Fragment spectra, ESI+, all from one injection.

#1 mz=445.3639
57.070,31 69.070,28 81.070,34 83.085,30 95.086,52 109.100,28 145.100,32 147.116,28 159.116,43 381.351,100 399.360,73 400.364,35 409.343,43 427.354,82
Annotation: Ion C29H49O3+, likely [M+H]+ of C29H48O3; structure open. tR 48.2 min.
Assigned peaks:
- 57.070 C4H9+
- 69.070 C5H9+
- 81.070 C6H9+
- 83.085 C6H11+
- 95.086 C7H11+
- 109.100 C8H13+
- 145.100 C11H13+
- 147.116 C11H15+
- 159.116 C12H15+
- 381.351 C28H45+ (loss of CH2O2 + H2O)
- 399.360 C28H47O+ (loss of CH2O2)
- 409.343 C29H45O+ (loss of 2 H2O)
- 427.354 C29H47O2+ (loss of H2O)

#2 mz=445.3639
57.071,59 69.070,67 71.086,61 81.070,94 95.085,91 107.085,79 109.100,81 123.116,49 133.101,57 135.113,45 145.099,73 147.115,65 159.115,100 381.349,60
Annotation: Ion C29H49O3+, likely [M+H]+ of C29H48O3; structure open. Class: Steroids and steroid derivatives. tR 48.3 min.
Assigned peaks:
- 57.071 C4H9+
- 69.070 C5H9+
- 71.086 C5H11+
- 81.070 C6H9+
- 95.085 C7H11+
- 107.085 C8H11+
- 109.100 C8H13+
- 123.116 C9H15+
- 133.101 C10H13+
- 145.099 C11H13+
- 159.115 C12H15+
- 381.349 C28H45+ (loss of CH2O2 + H2O)

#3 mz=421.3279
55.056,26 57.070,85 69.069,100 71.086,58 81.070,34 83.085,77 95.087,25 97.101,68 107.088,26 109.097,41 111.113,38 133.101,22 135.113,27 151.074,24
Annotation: Ion C26H45O4+, likely [M+H]+ of C26H44O4; structure open. A better scan would help confirm this. tR 48.3 min.
Assigned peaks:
- 57.070 C4H9+
- 69.069 C5H9+
- 71.086 C5H11+
- 81.070 C6H9+
- 83.085 C6H11+
- 97.101 C7H13+
- 133.101 C10H13+
- 151.074 C9H11O2+

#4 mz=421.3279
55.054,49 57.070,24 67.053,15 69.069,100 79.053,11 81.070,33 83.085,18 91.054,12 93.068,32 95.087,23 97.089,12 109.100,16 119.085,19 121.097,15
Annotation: Ion C26H45O4+, likely [M+H]+ of C26H44O4; structure open. tR 48.3 min.
Assigned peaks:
- 55.054 C4H7+
- 57.070 C4H9+
- 67.053 C5H7+
- 69.069 C5H9+
- 81.070 C6H9+
- 83.085 C6H11+
- 91.054 C7H7+
- 109.100 C8H13+
- 119.085 C9H11+

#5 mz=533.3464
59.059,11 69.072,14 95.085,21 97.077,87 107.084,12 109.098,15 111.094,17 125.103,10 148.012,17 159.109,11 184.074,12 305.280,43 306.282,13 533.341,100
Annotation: Low-mass fragments fit 97.077 C5H9N2+, 95.085 C7H11+, 59.059 C2H7N2+. tR 48.3 min.

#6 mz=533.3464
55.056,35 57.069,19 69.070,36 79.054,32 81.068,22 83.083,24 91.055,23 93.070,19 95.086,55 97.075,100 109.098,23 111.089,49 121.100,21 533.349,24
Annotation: Low-mass fragments fit 97.075 C5H9N2+, 95.086 C7H11+, 93.070 C7H9+, 79.054 C6H7+, 69.070 C5H9+, 57.069 C4H9+. tR 48.3 min.

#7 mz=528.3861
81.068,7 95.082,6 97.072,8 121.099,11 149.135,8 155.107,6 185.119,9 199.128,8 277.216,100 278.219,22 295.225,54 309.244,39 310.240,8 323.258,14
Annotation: Low-mass fragments fit 155.107 C9H15O2+. tR 48.3 min.

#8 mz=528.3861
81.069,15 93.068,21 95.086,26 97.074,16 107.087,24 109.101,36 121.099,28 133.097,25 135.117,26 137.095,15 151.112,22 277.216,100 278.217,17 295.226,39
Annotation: Low-mass fragments fit 135.117 C10H15+, 109.101 C8H13+, 95.086 C7H11+, 81.069 C6H9+. tR 48.3 min.

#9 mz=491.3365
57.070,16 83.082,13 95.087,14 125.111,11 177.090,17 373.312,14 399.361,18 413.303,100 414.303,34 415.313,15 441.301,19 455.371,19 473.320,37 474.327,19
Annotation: Best ion formula, uncertain: C29H47O6+. tR 48.4 min.
Assigned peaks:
- 57.070 C4H9+
- 177.090 C11H13O2+
- 413.303 C27H41O3+ (loss of C2H6O3)
- 441.301 C28H41O4+ (loss of CH6O2)
- 473.320 C29H45O5+ (loss of H2O)

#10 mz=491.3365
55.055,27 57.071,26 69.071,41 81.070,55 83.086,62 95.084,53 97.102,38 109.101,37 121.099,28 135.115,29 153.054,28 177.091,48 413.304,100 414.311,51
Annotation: Low-mass fragments fit 109.101 C8H13+, 97.102 C7H13+, 83.086 C6H11+, 81.070 C6H9+, 57.071 C4H9+, 55.055 C4H7+. tR 48.4 min.

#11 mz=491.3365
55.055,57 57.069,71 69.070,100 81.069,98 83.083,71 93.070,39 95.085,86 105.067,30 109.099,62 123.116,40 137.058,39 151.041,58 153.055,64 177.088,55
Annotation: Low-mass fragments fit 95.085 C7H11+, 93.070 C7H9+, 81.069 C6H9+, 69.070 C5H9+, 57.069 C4H9+, 55.055 C4H7+. tR 48.4 min.

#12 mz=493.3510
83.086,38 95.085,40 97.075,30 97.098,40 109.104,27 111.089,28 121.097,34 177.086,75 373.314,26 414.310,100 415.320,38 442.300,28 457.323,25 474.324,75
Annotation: Low-mass fragments fit 97.075 C5H9N2+, 95.085 C7H11+, 83.086 C6H11+. tR 48.4 min.

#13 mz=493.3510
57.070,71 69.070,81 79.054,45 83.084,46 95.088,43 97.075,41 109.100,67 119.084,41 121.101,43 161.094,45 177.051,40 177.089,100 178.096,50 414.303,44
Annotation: Low-mass fragments fit 121.101 C9H13+, 119.084 C9H11+, 109.100 C8H13+, 83.084 C6H11+, 79.054 C6H7+, 69.070 C5H9+, 57.070 C4H9+. tR 48.4 min.

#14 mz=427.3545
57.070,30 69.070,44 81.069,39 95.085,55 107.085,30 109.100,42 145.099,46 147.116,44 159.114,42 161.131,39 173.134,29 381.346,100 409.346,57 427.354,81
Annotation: The ion is C29H47O2+. tR 48.4 min.
Assigned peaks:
- 57.070 C4H9+
- 69.070 C5H9+
- 81.069 C6H9+
- 95.085 C7H11+
- 107.085 C8H11+
- 109.100 C8H13+
- 147.116 C11H15+
- 161.131 C12H17+
- 409.346 C29H45O+ (loss of H2O)
- 427.354 precursor

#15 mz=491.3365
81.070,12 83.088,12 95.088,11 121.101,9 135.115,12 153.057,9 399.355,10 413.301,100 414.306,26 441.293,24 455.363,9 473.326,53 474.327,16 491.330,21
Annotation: Best ion formula, uncertain: C29H47O6+. tR 48.4 min.
Assigned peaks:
- 81.070 C6H9+
- 121.101 C9H13+
- 135.115 C10H15+
- 413.301 C27H41O3+ (loss of C2H6O3)
- 473.326 C29H45O5+ (loss of H2O)
- 491.330 precursor

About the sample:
Source: Sarcandra hainanensis
Mass spectrometer: 6520B Q-TOF LC/MS
Material: plant extract
Project: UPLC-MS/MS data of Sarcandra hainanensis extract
